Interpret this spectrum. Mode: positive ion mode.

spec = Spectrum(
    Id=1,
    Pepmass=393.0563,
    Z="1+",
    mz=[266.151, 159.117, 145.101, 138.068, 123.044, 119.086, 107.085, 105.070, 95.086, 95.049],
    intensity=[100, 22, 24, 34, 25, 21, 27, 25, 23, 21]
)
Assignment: By mass alone: 159.117 C12H15+, 123.044 C7H7O2+, 119.086 C9H11+, 107.085 C8H11+, 105.070 C8H9+, 95.086 C7H11+, 95.049 C6H7O+. RT = 568 s

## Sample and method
Source given for the study: environmental samples
Mass spectrometer: Q Exactive
Study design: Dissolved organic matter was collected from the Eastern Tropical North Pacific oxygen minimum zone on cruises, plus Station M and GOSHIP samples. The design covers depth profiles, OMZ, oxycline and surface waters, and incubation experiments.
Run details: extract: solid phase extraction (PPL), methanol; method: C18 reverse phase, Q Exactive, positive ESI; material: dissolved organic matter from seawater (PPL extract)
Study: Lab ETNP 2017 and 2018
